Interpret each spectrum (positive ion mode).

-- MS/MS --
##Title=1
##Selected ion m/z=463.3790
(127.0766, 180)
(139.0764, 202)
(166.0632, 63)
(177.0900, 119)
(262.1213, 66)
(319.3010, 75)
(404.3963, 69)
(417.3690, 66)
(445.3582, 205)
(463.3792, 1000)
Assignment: Ion formula probably C29H51O4+. This scan alone may not settle the call. It comes off at 11.9 min.

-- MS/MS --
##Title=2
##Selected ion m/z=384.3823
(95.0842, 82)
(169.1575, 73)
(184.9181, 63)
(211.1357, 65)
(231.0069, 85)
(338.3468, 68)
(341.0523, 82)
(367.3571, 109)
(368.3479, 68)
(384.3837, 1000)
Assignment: Ion formula probably C24H50NO2+. It comes off at 11.9 min.

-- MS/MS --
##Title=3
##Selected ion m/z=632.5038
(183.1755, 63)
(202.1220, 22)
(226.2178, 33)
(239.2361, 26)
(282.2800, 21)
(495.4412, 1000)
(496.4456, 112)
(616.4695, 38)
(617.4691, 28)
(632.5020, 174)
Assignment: Tentative formulas, best first: C42H66NO3+, score 0.40. It comes off at 11.9 min.

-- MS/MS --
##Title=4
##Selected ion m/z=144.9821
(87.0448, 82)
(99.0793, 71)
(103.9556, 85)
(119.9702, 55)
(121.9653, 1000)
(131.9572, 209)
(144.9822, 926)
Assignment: Likely inorganic or metal-containing ion. This scan alone may not settle the call. It comes off at 11.9 min.

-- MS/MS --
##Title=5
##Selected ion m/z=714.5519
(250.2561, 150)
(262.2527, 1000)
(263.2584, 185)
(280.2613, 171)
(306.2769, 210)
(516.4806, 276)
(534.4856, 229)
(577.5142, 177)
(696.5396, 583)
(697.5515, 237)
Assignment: Likely the lipid HexCer 34:2;O3 (C40H75NO9, [M+H]+). This scan alone may not settle the call. It comes off at 11.9 min.
Peaks:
262.2527 C18H32N+
534.4856 C34H64NO3+
696.5396 C40H74NO8+ (loss of H2O)

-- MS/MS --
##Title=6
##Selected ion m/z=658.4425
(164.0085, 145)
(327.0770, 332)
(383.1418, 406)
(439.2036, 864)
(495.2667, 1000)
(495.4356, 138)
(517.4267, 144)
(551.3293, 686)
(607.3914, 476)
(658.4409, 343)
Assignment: The ion is C33H66NNaO8P+. This ion alone may not settle the call. Some main peaks are unassigned, so the spectrum may be mixed. It comes off at 11.9 min.

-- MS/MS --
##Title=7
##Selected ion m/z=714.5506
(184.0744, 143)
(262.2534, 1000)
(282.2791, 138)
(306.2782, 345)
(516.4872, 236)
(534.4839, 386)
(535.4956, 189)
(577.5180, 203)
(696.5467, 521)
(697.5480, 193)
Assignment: Likely the lipid HexCer 34:2;O3 (C40H75NO9, [M+H]+). It comes off at 12.0 min.
Peaks:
184.0744 C12H10NO+
262.2534 C18H32N+
282.2791 C18H36NO+
306.2782 C20H36NO+
577.5180 C37H69O4+

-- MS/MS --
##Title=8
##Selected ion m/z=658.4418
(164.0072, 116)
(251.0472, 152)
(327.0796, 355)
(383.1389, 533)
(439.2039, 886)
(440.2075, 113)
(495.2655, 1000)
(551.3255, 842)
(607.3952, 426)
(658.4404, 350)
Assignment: The ion is C33H66NNaO8P+. This ion alone may not settle the call. Some main peaks are unassigned, so the spectrum may be mixed. It comes off at 12.0 min.

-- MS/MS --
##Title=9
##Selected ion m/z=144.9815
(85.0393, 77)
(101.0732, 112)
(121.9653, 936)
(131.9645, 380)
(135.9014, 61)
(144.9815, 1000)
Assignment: Likely inorganic or metal-containing ion. This scan alone may not settle the call. It comes off at 12.0 min.

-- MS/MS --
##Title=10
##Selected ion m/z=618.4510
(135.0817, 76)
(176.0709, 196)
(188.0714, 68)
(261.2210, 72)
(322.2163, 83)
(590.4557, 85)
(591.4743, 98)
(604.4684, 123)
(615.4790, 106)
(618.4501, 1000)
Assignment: Ion formula probably C40H60NO4+. It comes off at 12.0 min.

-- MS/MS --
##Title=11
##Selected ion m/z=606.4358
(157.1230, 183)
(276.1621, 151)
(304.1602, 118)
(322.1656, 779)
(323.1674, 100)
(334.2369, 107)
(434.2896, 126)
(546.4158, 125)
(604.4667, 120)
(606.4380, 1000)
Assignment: Ion formula probably C35H60NO7+. It comes off at 12.0 min.

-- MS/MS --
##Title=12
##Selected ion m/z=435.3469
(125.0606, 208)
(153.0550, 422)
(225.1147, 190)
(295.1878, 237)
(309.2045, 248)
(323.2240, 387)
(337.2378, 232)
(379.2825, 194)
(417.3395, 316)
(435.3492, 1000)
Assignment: No confident match or formula. It comes off at 12.1 min.

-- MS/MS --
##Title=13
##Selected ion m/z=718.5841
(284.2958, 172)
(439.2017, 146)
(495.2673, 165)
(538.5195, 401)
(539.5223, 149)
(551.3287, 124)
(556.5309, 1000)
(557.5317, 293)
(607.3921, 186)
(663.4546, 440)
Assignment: Lipid HexCer 34:0;O3 (C40H79NO9, [M+H]+); chains and positions are not fixed. It comes off at 12.1 min.

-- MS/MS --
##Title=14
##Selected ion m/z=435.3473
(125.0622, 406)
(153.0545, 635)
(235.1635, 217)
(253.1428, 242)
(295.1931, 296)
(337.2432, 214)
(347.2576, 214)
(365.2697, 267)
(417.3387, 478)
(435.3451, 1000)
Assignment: Ion formula probably C27H47O4+. This scan alone may not settle the call. It comes off at 12.1 min.

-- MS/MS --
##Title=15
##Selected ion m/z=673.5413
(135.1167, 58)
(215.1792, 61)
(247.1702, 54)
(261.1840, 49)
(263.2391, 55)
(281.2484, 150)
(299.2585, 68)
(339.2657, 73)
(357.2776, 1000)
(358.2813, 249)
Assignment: [M+H]+ of C42H72O6; probably CCCCCCCCC=CCCCCCCCC(=O)OC1CCC2(C)C(C1)CC(O)C1C2CC(O)C2(C)C(C(C)CCC(=O)O)CCC12 or a near isomer. It comes off at 12.1 min.
Peaks:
135.1167 C10H15+
215.1792 C16H23+
261.1840 C17H25O2+
299.2585 C18H35O3+
357.2776 C24H37O2+

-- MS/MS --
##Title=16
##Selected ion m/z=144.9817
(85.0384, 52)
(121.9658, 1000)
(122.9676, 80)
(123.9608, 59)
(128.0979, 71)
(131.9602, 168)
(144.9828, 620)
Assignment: Likely inorganic or metal-containing ion. It comes off at 12.1 min.

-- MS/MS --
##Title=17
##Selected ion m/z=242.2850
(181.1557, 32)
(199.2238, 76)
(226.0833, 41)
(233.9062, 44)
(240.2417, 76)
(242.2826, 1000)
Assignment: Ion formula probably C16H36N+. This scan alone may not settle the call. It comes off at 12.1 min.

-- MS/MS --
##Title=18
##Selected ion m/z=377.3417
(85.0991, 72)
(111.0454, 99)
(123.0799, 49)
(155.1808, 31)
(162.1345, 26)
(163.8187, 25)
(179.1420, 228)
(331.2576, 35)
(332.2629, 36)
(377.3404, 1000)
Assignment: Ion formula probably C25H45O2+. It comes off at 12.1 min.
Chance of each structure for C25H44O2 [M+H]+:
4-nonadecoxyphenol, CCCCCCCCCCCCCCCCCCCOc1ccc(O)cc1: 0.19
none of these: 0.81
Peaks:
123.0799 C8H11O+
179.1420 C12H19O+
377.3404 precursor

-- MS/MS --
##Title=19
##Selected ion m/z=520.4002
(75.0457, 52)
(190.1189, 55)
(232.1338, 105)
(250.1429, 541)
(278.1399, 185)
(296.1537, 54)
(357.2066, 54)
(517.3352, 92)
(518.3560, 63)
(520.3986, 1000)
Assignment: Unknown. It comes off at 12.1 min.

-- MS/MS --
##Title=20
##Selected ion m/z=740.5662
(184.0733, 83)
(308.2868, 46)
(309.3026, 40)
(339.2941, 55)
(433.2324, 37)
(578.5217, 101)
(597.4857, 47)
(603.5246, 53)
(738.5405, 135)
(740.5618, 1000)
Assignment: Not annotated. It comes off at 12.1 min.

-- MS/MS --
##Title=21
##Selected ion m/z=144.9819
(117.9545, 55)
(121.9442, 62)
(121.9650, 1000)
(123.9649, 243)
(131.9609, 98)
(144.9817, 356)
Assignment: Likely inorganic or metal-containing ion. It comes off at 12.1 min.

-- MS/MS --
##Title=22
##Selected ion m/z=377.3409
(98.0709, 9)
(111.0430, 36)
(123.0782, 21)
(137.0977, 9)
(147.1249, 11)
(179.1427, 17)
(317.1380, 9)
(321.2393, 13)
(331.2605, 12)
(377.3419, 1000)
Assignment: Ion formula probably C25H45O2+. It comes off at 12.2 min.

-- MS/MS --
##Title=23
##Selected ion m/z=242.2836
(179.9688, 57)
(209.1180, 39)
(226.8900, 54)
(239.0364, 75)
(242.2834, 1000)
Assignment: Ion formula probably C16H36N+. It comes off at 12.2 min.

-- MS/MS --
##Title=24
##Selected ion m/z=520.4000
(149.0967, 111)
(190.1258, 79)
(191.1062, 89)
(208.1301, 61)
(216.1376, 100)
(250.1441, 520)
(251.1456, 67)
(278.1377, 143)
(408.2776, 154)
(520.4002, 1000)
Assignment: Tentative formulas, best first: C31H54NO5+, score 0.45. It comes off at 12.2 min.

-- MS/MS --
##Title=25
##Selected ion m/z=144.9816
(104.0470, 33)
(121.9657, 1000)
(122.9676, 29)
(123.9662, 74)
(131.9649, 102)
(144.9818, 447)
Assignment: Likely inorganic or metal-containing ion. It comes off at 12.2 min.

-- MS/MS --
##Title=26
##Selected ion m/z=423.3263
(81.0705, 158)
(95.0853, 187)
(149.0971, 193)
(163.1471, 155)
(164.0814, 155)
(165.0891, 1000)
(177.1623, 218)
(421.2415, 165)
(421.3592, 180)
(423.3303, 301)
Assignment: Small ions: 95.0853 C7H11+. It comes off at 12.2 min.

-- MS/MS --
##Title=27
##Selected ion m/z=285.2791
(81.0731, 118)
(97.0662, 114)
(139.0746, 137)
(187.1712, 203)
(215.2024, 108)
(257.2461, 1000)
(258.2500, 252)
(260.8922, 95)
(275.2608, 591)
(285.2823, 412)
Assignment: [M+H]+ of C18H36O2; a weak lead is ethyl hexadecanoate, CCCCCCCCCCCCCCCC(=O)OCC or something close to it. It comes off at 12.2 min.

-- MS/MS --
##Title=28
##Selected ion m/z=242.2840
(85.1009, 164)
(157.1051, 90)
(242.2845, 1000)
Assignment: Ion formula probably C16H36N+. Likely class: Organonitrogen compounds. This scan alone may not settle the call. It comes off at 12.3 min.
Peaks:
85.1009 C6H13+
242.2845 precursor

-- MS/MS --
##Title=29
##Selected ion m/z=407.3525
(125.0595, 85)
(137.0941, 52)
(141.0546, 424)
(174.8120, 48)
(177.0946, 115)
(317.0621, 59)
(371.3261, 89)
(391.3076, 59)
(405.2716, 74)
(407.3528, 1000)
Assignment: Small ions: 141.0546 C7H9O3+, 125.0595 C7H9O2+. It comes off at 12.3 min.

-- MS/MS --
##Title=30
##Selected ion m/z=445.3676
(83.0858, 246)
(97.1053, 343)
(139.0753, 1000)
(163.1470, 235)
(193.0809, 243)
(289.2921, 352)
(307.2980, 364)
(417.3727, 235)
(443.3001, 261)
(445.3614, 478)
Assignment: The ion is C29H49O3+. It comes off at 12.3 min.

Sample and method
Source: Mus musculus
Mass spectrometer: Bruker impact HD (Q-TOF)
Study design: Untargeted metabolomics of maternal and fetal samples from mice at embryonic day 15.5 in a maternal immune stimulation (MIA) pregnancy model.
Sample: time: embryonic day 15.5
Study: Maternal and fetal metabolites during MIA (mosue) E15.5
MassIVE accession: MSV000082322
